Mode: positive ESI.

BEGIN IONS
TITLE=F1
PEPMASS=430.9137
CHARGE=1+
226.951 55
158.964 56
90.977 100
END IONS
Probably not a sample metabolite as such: salt cluster ion, C6H6O12Na7+. It comes off at 492 s.

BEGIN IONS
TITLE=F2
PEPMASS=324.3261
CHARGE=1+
324.326 100 C21H42NO+ (precursor)
283.319 12
282.316 52 C19H40N+ (C2H2O lost)
278.851 24
261.894 58
260.841 21
248.901 9
243.885 25
238.879 8
233.900 35
231.144 8
126.881 7
125.133 13 C9H17+
116.972 9
116.859 8
111.117 18 C8H15+
107.967 15
97.102 32 C7H13+
94.953 7
85.102 23 C6H13+
83.086 40 C6H11+
81.070 8 C6H9+
71.086 16 C5H11+
69.071 54 C5H9+
68.942 7
64.017 10
60.045 27 C2H6NO+
58.066 8 C3H8N+
57.071 28 C4H9+
55.055 24 C4H7+
53.077 7
END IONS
Tentative composition C21H42NO+. It comes off at 497 s.
Possible structures for C21H41NO [M+H]+ (probability): 0.11 CCCCCCCCC=CCCCCCCCCCNC(C)=O (in silico); 0.89 something else

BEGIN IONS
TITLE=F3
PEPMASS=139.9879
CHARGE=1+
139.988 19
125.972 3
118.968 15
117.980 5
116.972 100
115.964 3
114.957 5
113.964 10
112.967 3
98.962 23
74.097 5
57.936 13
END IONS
Reads as inorganic or metal-containing ion. It comes off at 498 s.

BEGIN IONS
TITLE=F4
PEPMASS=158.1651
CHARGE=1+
158.165 9 C8H20N3+ (precursor)
143.154 5
141.139 17 C8H17N2+ (NH3 lost)
135.970 4
135.945 3
128.951 5
117.960 18
115.123 6 C6H15N2+ (C2H5N lost)
112.112 5 C7H14N+ (CH6N2 lost)
100.113 6 C6H14N+ (C2H6N2 lost)
99.100 5
98.097 66 C6H12N+ (C2H8N2 lost)
90.977 12
87.092 6 C4H11N2+ (C4H9N lost)
86.097 4
76.933 5
73.085 5
72.081 100 C4H10N+ (C4H10N2 lost)
70.066 23 C4H8N+ (C4H12N2 lost)
END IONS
Tentatively 1,4,7-Triazacycloundecane, C1CCNCCNCCNC1 (C8H19N3, [M+H]+). Class: Organonitrogen compounds. It comes off at 497 s.
Possible structures for C8H19N3 [M+H]+ (probability): 0.50 1,4,7-Triazacycloundecane, C1CCNCCNCCNC1; 0.05 1,4,8-triazacycloundecane, C1CNCCCNCCNC1; 0.45 something else

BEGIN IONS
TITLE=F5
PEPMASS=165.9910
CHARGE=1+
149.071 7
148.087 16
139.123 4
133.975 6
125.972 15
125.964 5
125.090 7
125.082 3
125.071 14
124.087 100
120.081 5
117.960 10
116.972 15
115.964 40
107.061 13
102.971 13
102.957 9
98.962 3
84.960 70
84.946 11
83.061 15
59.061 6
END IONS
Reads as inorganic or metal-containing ion. This scan alone may not settle the call. It comes off at 498 s.

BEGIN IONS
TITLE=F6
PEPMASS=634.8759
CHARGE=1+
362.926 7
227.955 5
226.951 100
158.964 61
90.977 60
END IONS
Reads as inorganic or metal-containing ion. It comes off at 493 s.

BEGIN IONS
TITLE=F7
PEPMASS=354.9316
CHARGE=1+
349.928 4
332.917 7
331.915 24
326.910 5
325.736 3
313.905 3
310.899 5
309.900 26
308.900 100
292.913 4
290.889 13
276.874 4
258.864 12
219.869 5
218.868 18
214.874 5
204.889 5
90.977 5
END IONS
Reads as inorganic or metal-containing ion. It comes off at 498 s.

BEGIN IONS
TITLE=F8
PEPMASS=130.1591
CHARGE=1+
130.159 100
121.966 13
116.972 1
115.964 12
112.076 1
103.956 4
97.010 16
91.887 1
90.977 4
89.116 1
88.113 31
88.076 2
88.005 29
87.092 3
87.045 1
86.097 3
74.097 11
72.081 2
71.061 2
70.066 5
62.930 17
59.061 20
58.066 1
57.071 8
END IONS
Ion formula C8H20N+; adduct and structure open. It comes off at 492 s.

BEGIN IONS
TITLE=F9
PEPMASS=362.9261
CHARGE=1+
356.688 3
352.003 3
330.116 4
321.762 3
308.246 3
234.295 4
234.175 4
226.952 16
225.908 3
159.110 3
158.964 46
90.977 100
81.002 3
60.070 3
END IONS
Probably not a sample metabolite as such: salt cluster ion, C5H5O10Na6+. It comes off at 490 s.

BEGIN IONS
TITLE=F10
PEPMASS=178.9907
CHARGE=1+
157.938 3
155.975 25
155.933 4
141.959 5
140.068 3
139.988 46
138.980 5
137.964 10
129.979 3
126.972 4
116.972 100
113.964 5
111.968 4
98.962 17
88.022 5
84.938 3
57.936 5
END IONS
Reads as inorganic or metal-containing ion. It comes off at 496 s.

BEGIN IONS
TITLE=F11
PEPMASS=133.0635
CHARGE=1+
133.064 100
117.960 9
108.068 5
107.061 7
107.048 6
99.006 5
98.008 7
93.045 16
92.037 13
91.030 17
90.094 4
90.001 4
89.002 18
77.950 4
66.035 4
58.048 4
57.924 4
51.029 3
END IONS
Fragments with one fitting formula: 93.045 C5H5N2+, 91.030 C5H3N2+. It comes off at 482 s.

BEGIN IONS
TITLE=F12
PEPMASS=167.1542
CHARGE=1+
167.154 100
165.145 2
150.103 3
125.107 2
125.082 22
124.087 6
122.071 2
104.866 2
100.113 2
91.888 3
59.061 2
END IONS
Fragments with one fitting formula: 125.107 C7H13N2+, 100.113 C6H14N+. It comes off at 489 s.

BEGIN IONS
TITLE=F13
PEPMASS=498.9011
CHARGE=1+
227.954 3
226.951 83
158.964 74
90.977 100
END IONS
Probably not a sample metabolite as such: salt cluster ion, C7H3O10F6Na6+. It comes off at 493 s.

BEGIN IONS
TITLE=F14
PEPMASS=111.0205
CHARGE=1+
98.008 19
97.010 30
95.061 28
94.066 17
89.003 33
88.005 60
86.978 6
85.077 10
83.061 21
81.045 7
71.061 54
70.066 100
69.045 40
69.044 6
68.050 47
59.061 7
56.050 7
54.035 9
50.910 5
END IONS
Unassigned. It comes off at 486 s.

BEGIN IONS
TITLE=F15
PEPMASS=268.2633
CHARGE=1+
268.263 100 C17H34NO+ (precursor)
227.257 7
226.253 44 C15H32N+ (C2H2O lost)
167.082 7
161.882 5
158.964 16
125.133 6 C9H17+
111.117 12 C8H15+
107.087 5 C8H11+
105.030 5
97.102 22 C7H13+
95.086 5 C7H11+
90.977 76
85.102 6 C6H13+
84.089 6
83.086 38 C6H11+
71.086 11 C5H11+
69.071 37 C5H9+
60.891 5
60.045 29 C2H6NO+
57.071 26 C4H9+
56.018 5
55.055 17 C4H7+
50.954 5
END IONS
Tentative composition C17H34NO+. It comes off at 491 s.
Possible structures for C17H33NO [M+H]+ (probability): 0.28 N-[(E)-pentadec-2-enyl]acetamide, CCCCCCCCCCCCC=CCNC(C)=O; 0.72 something else

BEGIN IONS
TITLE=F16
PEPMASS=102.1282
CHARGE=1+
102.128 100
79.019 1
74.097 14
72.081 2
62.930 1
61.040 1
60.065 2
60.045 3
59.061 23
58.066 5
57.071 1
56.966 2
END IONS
Ion formula C6H16N+; adduct and structure open. It comes off at 497 s.

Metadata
Organism or sample type: Homo sapiens
MS platform: Q Exactive
Study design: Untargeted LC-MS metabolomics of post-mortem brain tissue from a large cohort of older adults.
Run details: material: brain tissue
Data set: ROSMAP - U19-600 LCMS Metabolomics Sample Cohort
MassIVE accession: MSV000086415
